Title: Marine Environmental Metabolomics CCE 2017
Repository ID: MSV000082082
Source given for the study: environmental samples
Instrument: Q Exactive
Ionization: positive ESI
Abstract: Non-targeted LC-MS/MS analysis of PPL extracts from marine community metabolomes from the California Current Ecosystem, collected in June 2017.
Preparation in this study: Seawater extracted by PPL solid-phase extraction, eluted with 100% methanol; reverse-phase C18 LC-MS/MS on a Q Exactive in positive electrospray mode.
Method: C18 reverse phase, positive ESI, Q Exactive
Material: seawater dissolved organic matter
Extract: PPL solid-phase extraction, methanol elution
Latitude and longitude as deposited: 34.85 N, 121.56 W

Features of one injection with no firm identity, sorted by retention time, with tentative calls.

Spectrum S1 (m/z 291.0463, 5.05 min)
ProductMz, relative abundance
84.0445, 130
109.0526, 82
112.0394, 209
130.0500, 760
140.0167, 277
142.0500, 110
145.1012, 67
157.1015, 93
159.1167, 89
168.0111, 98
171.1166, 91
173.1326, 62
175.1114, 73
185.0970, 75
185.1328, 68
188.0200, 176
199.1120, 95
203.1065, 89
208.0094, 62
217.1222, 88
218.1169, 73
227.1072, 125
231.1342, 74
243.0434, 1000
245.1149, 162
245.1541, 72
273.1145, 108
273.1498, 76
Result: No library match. Formula candidates: C10H15N2O4S2+ 0.35. Precursor loses CH4S to 243.0434. Low-mass fragments fit 130.0500 C5H8NO3+, 84.0445 C4H6NO+.

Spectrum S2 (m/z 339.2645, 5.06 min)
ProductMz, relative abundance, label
79.0545, 37, 
81.0701, 454, C6H9+
99.0805, 229, C6H11O+
109.0649, 416, C7H9O+
114.0914, 270, C6H12NO+
131.1180, 262, C6H15N2O+
141.0911, 1000, C8H13O2+
143.1179, 33, 
145.1013, 33, 
173.0965, 37, 
187.1121, 44, 
199.1806, 75, C11H23N2O+
201.1270, 30, 
215.1067, 42, 
229.1228, 47, 
233.1169, 46, 
247.1327, 47, 
257.1175, 51, 
261.1118, 37, 
271.2014, 145, C14H27N2O3+ (loss of C5H8)
275.1276, 75, 
293.1385, 51, 
303.1226, 59, 
303.1579, 42, 
321.1337, 77, 
321.1711, 36, 
339.2650, 566, precursor
Result: Best ion formula, uncertain: C19H35N2O3+. Estimated probability 0.72.

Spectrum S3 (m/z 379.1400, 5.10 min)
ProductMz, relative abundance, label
147.0807, 223, C10H11O+
157.1013, 252, C12H13+
171.1173, 214, C13H15+
199.1125, 208, C14H15O+
211.1125, 203, C15H15O+
225.1277, 198, C16H17O+
227.1077, 224, C15H15O2+
255.1013, 219, C16H15O3+
255.1375, 277, C17H19O2+
269.1181, 285, C17H17O3+
269.1521, 271, 
271.1333, 201, C17H19O3+
273.1124, 269, C16H17O4+
273.1485, 201, C17H21O3+
287.1279, 299, C17H19O4+ (loss of C2H4O4)
297.1120, 214, C18H17O4+ (loss of CH6O4)
297.1482, 357, 
301.1074, 205, C17H17O5+ (loss of C2H6O3)
301.1393, 206, 
315.1221, 468, C18H19O5+ (loss of CH2O2 + H2O)
315.1587, 552, 
333.1336, 376, C18H21O6+ (loss of CH2O2)
333.1703, 286, 
343.1178, 209, C19H19O6+ (loss of 2 H2O)
343.1549, 385, 
361.1284, 440, C19H21O7+ (loss of H2O)
361.1666, 566, 
379.1378, 1000, precursor
Result: Ion formula C19H23O8+; adduct and structure open. Estimated probability 0.98.

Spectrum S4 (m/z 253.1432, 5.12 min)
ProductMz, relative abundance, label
79.0544, 86, C6H7+
81.0337, 164, C5H5O+
81.0701, 51, C6H9+
83.0493, 63, C5H7O+
91.0543, 378, C7H7+
93.0699, 56, C7H9+
95.0492, 67, C6H7O+
97.0649, 56, C6H9O+
105.0700, 150, C8H9+
107.0492, 46, C7H7O+
111.0805, 58, C7H11O+
117.0700, 104, C9H9+
119.0857, 136, C9H11+
123.0806, 63, C8H11O+
133.1013, 211, 
135.0804, 97, C9H11O+
143.0731, 201, 
143.0855, 62, C11H11+
147.0804, 51, C10H11O+
151.1117, 42, C10H15O+
161.0964, 141, C11H13O+ (loss of C3H8O3)
179.1070, 56, C11H15O2+ (loss of C3H6O2)
189.0916, 43, C12H13O2+ (loss of C2H8O2)
207.1375, 73, C13H19O2+ (loss of CH2O2)
209.9917, 95, 
221.9917, 1000, 
235.1325, 121, C14H19O3+ (loss of H2O)
253.1450, 121, precursor
Result: Ion C14H21O4+, likely [M+H]+ of C14H20O4; structure open. Estimated probability 0.91.

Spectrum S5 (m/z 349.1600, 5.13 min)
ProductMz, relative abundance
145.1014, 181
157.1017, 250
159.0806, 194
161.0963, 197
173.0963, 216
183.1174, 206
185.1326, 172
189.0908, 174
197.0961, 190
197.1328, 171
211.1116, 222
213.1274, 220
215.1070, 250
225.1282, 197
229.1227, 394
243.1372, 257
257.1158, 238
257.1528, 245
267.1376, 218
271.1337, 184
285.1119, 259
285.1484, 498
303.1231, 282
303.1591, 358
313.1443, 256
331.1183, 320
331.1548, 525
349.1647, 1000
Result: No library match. No formula scored well. Low-mass fragments fit 157.1017 C12H13+.

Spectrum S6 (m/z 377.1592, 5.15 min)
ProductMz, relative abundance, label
145.1010, 410, 
157.1016, 359, C12H13+
173.0967, 372, C12H13O+
175.1121, 367, C12H15O+
183.1171, 471, C14H15+
185.1322, 453, C14H17+
187.1119, 362, C13H15O+
199.1118, 406, C14H15O+
213.1271, 621, C15H17O+
215.1066, 440, C14H15O2+
227.1065, 379, C15H15O2+
229.1223, 438, C15H17O2+
241.1219, 561, C16H17O2+
255.1376, 426, C17H19O2+
269.1172, 566, C17H17O3+
269.1512, 575, 
287.1279, 595, C17H19O4+ (loss of C3H6O3)
287.1639, 421, C18H23O3+ (loss of C2H2O4)
297.1120, 403, C18H17O4+ (loss of C2H8O3)
297.1483, 696, C19H21O3+ (loss of CH4O4)
315.1225, 794, C18H19O5+ (loss of C2H6O2)
315.1585, 825, C19H23O4+ (loss of CH2O3)
333.1327, 711, C18H21O6+ (loss of C2H4O)
333.1703, 512, C19H25O5+ (loss of CO2)
343.1174, 419, C19H19O6+ (loss of CH6O)
343.1550, 788, 
361.1246, 657, 
361.1689, 1000, 
Result: Ion formula C20H25O7+; adduct and structure open. Estimated probability 0.96.

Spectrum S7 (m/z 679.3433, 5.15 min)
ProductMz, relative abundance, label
95.0856, 61, C7H11+
175.1119, 85, C12H15O+
202.1227, 49, C13H16NO+
203.1067, 102, C13H15O2+
207.1381, 55, C13H19O2+
230.1178, 32, 
234.1490, 41, C14H20NO2+
235.1329, 32, 
262.1436, 55, C15H20NO3+
280.1542, 33, 
294.1695, 291, C16H24NO4+
308.1489, 40, C16H22NO5+
340.1759, 1000, C17H26NO6+
Result: Ion C34H51N2O12+, likely [2M+H]+ of C17H25NO6; structure open. This ion alone may not settle the call. Estimated probability 0.71.

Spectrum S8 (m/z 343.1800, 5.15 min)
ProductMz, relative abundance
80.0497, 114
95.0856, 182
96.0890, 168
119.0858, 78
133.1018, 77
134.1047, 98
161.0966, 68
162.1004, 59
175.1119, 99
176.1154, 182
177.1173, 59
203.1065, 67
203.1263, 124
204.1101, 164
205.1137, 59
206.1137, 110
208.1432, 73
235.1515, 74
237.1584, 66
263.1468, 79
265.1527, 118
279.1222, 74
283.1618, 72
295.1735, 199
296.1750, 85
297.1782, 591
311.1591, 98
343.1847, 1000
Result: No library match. No formula scored well. Low-mass fragments fit 119.0858 C9H11+, 95.0856 C7H11+, 80.0497 C5H6N+.

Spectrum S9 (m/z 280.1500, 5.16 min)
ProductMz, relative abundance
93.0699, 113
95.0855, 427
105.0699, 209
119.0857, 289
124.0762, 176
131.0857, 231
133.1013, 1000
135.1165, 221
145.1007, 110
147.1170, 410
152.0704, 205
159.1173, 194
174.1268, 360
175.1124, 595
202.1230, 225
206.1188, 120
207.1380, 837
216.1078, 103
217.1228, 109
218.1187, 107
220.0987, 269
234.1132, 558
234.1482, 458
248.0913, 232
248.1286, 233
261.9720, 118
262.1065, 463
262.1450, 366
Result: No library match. No formula scored well. Low-mass fragments fit 159.1173 C12H15+, 135.1165 C10H15+, 124.0762 C7H10NO+, 95.0855 C7H11+, 93.0699 C7H9+.

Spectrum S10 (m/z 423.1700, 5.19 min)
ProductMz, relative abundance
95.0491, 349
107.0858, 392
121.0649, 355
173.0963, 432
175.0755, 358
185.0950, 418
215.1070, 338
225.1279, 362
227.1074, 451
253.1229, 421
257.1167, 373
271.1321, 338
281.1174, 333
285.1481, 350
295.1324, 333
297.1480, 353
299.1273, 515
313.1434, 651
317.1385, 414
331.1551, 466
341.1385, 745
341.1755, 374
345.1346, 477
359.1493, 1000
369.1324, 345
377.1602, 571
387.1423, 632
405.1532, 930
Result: Likely metal adduct ion. Estimated probability 0.59.

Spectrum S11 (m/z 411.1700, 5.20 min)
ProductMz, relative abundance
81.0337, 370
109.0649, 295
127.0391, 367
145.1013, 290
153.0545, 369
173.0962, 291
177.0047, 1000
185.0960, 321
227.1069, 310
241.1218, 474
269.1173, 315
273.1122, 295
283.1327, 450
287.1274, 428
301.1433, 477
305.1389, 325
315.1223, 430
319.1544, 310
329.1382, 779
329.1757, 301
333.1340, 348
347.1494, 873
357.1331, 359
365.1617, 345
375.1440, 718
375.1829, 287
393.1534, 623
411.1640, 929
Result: Probably not a sample metabolite as such: calcium adduct ion, CaC14H33N3O6S+. Estimated probability 0.62.

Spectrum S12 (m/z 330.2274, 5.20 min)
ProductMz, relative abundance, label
79.0545, 44, C6H7+
81.0701, 1000, C6H9+
84.0445, 82, C4H6NO+
86.0967, 35, 
95.0856, 393, C7H11+
116.0707, 161, C5H10NO2+
130.0500, 156, C5H8NO3+
137.1325, 450, C10H17+
145.0497, 37, 
162.0762, 619, C6H12NO4+
298.2009, 80, C16H28NO4+ (loss of CH4O)
Result: Ion C17H32NO5+, likely [M+H]+ of C17H31NO5; structure open. Estimated probability 0.74.

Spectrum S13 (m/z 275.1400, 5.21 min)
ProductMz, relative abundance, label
91.0542, 68, C7H7+
93.0700, 79, C7H9+
108.0808, 203, C7H10N+
119.0856, 45, C9H11+
131.0857, 38, C10H11+
136.0758, 654, C8H10NO+
143.0854, 41, C11H11+
145.1009, 39, 
152.0707, 325, C8H10NO2+
157.1011, 51, C12H13+
159.0805, 41, C11H11O+
173.0961, 55, C12H13O+
173.1329, 42, C13H17+
175.0755, 42, C11H11O2+
183.1167, 44, C14H15+ (loss of CH4N2O3)
187.1118, 57, C13H15O+ (loss of C2H4N2O2)
201.1277, 50, C14H17O+ (loss of CH2N2O2)
211.1116, 60, 
215.1045, 65, 
215.1433, 37, 
229.1212, 119, 
229.1591, 42, 
230.1176, 85, C14H16NO2+ (loss of CH3NO)
247.1433, 56, C14H19N2O2+ (loss of CO)
257.1250, 100, 
257.1556, 45, 
258.1129, 125, C15H16NO3+ (loss of NH3)
275.1382, 1000, precursor
Result: Ion C15H19N2O3+, likely [M+H]+ of C15H18N2O3; structure open. Estimated probability 0.87.

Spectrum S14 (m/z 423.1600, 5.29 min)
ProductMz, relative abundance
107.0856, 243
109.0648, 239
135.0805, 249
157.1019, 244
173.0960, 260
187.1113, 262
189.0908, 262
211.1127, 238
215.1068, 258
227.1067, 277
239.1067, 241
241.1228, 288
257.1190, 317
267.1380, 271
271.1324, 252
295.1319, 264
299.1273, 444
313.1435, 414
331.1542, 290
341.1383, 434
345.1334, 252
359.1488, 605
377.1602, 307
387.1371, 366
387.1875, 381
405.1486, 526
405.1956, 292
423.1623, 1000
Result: Likely metal adduct ion. Estimated probability 0.60.

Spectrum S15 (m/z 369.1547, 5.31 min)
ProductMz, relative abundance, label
93.0701, 348, C7H9+
102.0551, 1000, 
119.0857, 350, C9H11+
159.1174, 343, C12H15+
161.0962, 402, C11H13O+
173.0961, 364, C12H13O+
177.0907, 334, C11H13O2+
189.0910, 382, C12H13O2+
201.1281, 353, C14H17O+
203.1070, 470, C13H15O2+
217.0867, 325, C13H13O3+
217.1224, 614, C14H17O2+
227.1064, 399, C15H15O2+
231.1018, 426, C14H15O3+
241.1225, 388, C16H17O2+
243.1381, 400, C16H19O2+
245.1171, 561, C15H17O3+
259.1330, 542, C16H19O3+
273.1118, 368, C16H17O4+ (loss of C2H8O4)
277.1435, 375, C16H21O4+ (loss of C2H4O4)
287.1277, 751, C17H19O4+ (loss of CH6O4)
291.1230, 524, C16H19O5+ (loss of C2H6O3)
305.1382, 865, C17H21O5+ (loss of CH2O2 + H2O)
315.1219, 358, C18H19O5+ (loss of 3 H2O)
323.1478, 480, C17H23O6+ (loss of CH2O2)
333.1333, 688, C18H21O6+ (loss of 2 H2O)
333.1693, 468, 
351.1447, 812, C18H23O7+ (loss of H2O)
Result: Ion C18H25O8+, likely [M+H]+ of C18H24O8; structure open. Estimated probability 0.95.

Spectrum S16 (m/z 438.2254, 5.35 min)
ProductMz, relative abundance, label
86.0965, 179, C5H12N+
104.1071, 979, C5H14NO+
125.0000, 77, C2H6O4P+
184.0735, 1000, C5H15NO4P+
420.2148, 85, C19H35NO7P+ (loss of H2O)
438.2265, 261, precursor
Result: Ion C19H37NO8P+, likely [M+H]+ of C19H36NO8P; structure open. Class: Glycerophospholipids. Estimated probability 0.83.

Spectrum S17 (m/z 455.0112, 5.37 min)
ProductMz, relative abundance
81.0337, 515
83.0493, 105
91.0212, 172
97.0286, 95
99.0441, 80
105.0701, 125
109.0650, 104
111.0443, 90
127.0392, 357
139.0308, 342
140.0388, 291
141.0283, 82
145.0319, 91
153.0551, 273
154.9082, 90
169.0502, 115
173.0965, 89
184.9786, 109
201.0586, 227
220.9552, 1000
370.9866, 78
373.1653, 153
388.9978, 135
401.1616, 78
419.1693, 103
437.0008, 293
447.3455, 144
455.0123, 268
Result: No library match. No formula scored well. Precursor loses H2O to 437.0008. Low-mass fragments fit 153.0551 C8H9O3+, 127.0392 C6H7O3+, 111.0443 C6H7O2+, 109.0650 C7H9O+, 105.0701 C8H9+, 99.0441 C5H7O2+, 97.0286 C5H5O2+, 83.0493 C5H7O+, 81.0337 C5H5O+.

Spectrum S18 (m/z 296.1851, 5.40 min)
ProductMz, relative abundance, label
81.0701, 44, C6H9+
85.0649, 60, C5H9O+
86.0965, 98, 
94.0652, 56, 
95.0856, 108, C7H11+
119.0856, 69, C9H11+
131.0855, 38, C10H11+
133.1012, 55, 
141.0910, 36, C8H13O2+
145.1012, 73, 
147.1168, 53, C11H15+
157.1013, 37, C12H13+
159.1170, 61, C12H15+
168.1020, 54, C9H14NO2+
175.1119, 163, C12H15O+
179.1068, 43, C11H15O2+
187.1119, 111, C13H15O+
190.1225, 39, C12H16NO+
203.1067, 150, C13H15O2+ (loss of C3H11NO2)
204.1385, 87, C13H18NO+ (loss of C3H8O3)
207.1382, 78, C13H19O2+ (loss of C3H7NO2)
219.1383, 36, C14H19O2+ (loss of C2H7NO2)
232.1334, 48, C14H18NO2+ (loss of C2H8O2)
235.1330, 51, C14H19O3+ (loss of C2H7NO)
236.1645, 43, C14H22NO2+ (loss of C2H4O2)
250.0840, 75, 
264.1592, 75, C15H22NO3+ (loss of CH4O)
296.1852, 1000, precursor
Result: Best ion formula, uncertain: C16H26NO4+. This spectrum alone may not be enough to confirm it. Estimated probability 0.52.

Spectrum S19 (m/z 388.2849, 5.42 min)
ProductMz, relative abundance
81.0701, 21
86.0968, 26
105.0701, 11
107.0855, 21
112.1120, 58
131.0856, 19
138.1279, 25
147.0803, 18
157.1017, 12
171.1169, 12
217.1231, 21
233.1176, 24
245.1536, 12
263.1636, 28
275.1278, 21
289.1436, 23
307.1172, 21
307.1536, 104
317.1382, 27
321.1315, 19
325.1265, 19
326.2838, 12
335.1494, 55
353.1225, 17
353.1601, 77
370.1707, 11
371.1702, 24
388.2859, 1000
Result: Best ion formula, uncertain: C24H38NO3+. A better scan would help confirm this.
